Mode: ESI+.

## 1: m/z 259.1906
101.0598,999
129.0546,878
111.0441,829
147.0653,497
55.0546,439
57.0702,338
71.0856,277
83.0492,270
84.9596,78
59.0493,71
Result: Likely Mono(2-ethylhexyl) adipate, CCCCC(CC)COC(=O)CCCCC(=O)O or a close isomer (C14H26O4, [M+H]+). Likely class: Fatty Acyls. Estimated probability 0.83. Elutes at 92 s.
Ranked candidates for C14H26O4 [M+H]+: Mono(2-ethylhexyl) adipate, CCCCC(CC)COC(=O)CCCCC(=O)O: 33%; Diisobutyl adipate, CC(C)COC(=O)CCCCC(=O)OCC(C)C: 4%; none of these: 63%
Fragment ions: 147.0653 = C6H11O4+; 129.0546 = C6H9O3+; 111.0441 = C6H7O2+; 101.0598 = C5H9O2+; 83.0492 = C5H7O+; 71.0856 = C5H11+; 59.0493 = C3H7O+; 57.0702 = C4H9+; 55.0546 = C4H7+

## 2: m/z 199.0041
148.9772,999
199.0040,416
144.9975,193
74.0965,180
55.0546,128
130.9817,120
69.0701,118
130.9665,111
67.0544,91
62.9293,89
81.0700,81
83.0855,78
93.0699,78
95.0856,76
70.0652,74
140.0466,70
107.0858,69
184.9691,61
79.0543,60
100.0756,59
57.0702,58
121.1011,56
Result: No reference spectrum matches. No confident formula. By mass alone: 79.0543 C6H7+. Elutes at 27 s.

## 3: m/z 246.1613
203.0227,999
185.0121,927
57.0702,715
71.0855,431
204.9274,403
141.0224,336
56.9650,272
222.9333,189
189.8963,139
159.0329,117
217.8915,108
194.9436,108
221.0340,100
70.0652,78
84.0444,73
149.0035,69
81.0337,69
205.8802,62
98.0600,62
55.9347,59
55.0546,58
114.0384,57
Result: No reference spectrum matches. No confident formula. By mass alone: 98.0600 C5H8NO+, 84.0444 C4H6NO+, 81.0337 C5H5O+, 71.0855 C5H11+, 70.0652 C4H8N+, 57.0702 C4H9+, 55.0546 C4H7+. Elutes at 47 s.

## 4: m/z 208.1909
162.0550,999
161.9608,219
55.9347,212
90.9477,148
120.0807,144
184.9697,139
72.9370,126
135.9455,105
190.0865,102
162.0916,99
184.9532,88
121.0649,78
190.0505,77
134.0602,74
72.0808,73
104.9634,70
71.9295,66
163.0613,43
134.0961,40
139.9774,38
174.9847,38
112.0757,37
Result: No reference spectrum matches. No confident formula. Elutes at 21 s.

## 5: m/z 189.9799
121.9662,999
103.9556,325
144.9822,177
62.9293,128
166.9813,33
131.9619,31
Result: Reads as inorganic or metal-containing ion. Estimated probability 0.80. Elutes at 125 s.

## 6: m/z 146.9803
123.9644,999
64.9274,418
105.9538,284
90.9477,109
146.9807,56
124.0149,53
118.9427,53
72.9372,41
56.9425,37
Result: Reads as inorganic or metal-containing ion. Estimated probability 0.80. Elutes at 85 s.

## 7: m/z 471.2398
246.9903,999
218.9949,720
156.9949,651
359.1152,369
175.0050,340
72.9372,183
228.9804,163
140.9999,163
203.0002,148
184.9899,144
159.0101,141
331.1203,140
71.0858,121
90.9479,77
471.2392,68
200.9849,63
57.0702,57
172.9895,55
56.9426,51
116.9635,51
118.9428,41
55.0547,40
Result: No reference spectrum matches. No confident formula. By mass alone: 71.0858 C5H11+, 57.0702 C4H9+. Elutes at 20 s.

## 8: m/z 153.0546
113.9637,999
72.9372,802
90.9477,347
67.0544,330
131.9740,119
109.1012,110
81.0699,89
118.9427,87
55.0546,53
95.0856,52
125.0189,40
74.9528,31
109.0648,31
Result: Ion formula probably C8H9O3+. Another ion of the same compound would help confirm this. Some main peaks are unassigned, so the spectrum may be mixed. Elutes at 111 s.

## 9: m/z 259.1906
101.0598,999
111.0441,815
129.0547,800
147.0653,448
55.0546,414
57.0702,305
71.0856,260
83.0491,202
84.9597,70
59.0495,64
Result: Likely Mono(2-ethylhexyl) adipate, CCCCC(CC)COC(=O)CCCCC(=O)O or a close isomer (C14H26O4, [M+H]+). Likely class: Fatty Acyls. Estimated probability 0.83. Elutes at 70 s.
Ranked candidates for C14H26O4 [M+H]+: Mono(2-ethylhexyl) adipate, CCCCC(CC)COC(=O)CCCCC(=O)O: 33%; Diisobutyl adipate, CC(C)COC(=O)CCCCC(=O)OCC(C)C: 4%; none of these: 63%
Fragment ions: 147.0653 = C6H11O4+; 129.0547 = C6H9O3+; 111.0441 = C6H7O2+; 101.0598 = C5H9O2+; 83.0491 = C5H7O+; 71.0856 = C5H11+; 59.0495 = C3H7O+; 57.0702 = C4H9+; 55.0546 = C4H7+

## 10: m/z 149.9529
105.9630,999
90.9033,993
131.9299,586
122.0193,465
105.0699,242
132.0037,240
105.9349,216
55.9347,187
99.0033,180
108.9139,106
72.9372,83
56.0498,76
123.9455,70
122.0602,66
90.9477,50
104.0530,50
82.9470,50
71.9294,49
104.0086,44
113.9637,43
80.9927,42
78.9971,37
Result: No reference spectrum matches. No confident formula. Precursor loses CO2 to 105.9630. Elutes at 30 s.

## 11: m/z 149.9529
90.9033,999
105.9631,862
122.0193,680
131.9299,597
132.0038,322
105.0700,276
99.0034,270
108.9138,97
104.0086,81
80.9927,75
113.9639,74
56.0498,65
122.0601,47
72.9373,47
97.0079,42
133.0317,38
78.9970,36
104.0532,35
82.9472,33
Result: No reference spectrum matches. No confident formula. Precursor loses CO2 to 105.9631. Elutes at 63 s.

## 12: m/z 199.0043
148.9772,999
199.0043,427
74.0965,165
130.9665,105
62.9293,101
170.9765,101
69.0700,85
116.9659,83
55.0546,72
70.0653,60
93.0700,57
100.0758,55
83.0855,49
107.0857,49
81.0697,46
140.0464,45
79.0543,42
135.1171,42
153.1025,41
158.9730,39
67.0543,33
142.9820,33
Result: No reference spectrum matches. No confident formula. Elutes at 97 s.

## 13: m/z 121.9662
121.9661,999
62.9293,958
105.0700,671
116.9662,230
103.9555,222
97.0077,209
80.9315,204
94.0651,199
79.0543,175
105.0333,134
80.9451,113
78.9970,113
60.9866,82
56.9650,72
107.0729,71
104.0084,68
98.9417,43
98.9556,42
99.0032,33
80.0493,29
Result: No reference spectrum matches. No confident formula. Precursor loses H2O to 103.9555. Elutes at 90 s.

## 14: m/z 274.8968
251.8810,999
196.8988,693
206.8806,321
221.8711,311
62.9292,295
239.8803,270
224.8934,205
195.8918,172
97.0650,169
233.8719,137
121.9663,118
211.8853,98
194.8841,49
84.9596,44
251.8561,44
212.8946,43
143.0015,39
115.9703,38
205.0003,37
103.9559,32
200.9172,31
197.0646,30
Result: Reads as inorganic or metal-containing ion. Estimated probability 0.80. Elutes at 125 s.

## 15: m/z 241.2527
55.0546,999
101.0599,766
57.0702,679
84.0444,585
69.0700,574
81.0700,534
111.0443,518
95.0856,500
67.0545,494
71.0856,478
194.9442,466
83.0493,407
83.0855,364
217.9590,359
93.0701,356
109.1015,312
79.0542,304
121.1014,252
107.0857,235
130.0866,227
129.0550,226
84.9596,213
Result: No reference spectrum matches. No confident formula. By mass alone: 83.0855 C6H11+, 71.0856 C5H11+, 69.0700 C5H9+, 57.0702 C4H9+, 55.0546 C4H7+. Elutes at 13 s.

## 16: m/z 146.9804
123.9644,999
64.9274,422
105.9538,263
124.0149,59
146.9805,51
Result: Reads as inorganic or metal-containing ion. Estimated probability 0.80. Elutes at 33 s.

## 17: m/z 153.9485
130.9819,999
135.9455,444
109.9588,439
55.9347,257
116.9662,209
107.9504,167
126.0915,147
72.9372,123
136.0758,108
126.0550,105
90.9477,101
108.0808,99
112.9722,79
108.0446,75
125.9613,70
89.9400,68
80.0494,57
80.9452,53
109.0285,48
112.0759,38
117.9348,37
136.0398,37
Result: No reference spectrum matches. No confident formula. Precursor loses CO2 to 109.9588. Elutes at 88 s.

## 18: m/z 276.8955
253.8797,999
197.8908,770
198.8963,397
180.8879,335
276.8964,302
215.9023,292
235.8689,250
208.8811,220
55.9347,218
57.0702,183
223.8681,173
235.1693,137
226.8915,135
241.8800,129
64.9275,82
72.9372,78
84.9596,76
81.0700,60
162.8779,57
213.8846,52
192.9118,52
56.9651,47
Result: Reads as inorganic or metal-containing ion. Estimated probability 0.80. Elutes at 72 s.

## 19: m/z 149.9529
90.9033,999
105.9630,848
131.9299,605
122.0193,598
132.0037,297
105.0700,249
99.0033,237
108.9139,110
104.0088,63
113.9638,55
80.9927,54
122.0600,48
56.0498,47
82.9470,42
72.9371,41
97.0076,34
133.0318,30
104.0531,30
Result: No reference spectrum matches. No confident formula. Precursor loses CO2 to 105.9630. Elutes at 95 s.

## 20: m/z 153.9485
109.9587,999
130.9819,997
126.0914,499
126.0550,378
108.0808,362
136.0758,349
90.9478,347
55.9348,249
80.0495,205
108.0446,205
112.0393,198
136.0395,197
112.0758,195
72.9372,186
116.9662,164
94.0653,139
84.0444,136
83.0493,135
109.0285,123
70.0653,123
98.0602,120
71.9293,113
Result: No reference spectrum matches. No confident formula. Precursor loses CO2 to 109.9587. Elutes at 19 s.

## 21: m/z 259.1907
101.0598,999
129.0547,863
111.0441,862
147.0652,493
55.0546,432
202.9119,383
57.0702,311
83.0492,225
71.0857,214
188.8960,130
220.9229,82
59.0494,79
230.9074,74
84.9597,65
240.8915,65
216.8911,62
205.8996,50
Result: Likely Mono(2-ethylhexyl) adipate, CCCCC(CC)COC(=O)CCCCC(=O)O or a close isomer (C14H26O4, [M+H]+). Likely class: Fatty Acyls. Estimated probability 0.81. Elutes at 26 s.
Ranked candidates for C14H26O4 [M+H]+: Mono(2-ethylhexyl) adipate, CCCCC(CC)COC(=O)CCCCC(=O)O: 32%; Diisobutyl adipate, CC(C)COC(=O)CCCCC(=O)OCC(C)C: 4%; none of these: 64%
Fragment ions: 147.0652 = C6H11O4+; 129.0547 = C6H9O3+; 111.0441 = C6H7O2+; 101.0598 = C5H9O2+; 83.0492 = C5H7O+; 71.0857 = C5H11+; 59.0494 = C3H7O+; 57.0702 = C4H9+; 55.0546 = C4H7+

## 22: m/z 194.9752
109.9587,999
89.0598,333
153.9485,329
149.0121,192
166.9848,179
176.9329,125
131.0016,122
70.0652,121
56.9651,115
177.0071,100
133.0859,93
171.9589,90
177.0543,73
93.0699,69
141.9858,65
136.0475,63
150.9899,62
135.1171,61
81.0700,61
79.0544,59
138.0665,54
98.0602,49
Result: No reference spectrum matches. No confident formula. Elutes at 55 s.

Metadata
Acquired on: Q Exactive
Method: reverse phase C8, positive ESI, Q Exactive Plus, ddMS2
Run type: blank
Study: Mice GIMap Large-Intestine Positive
Repository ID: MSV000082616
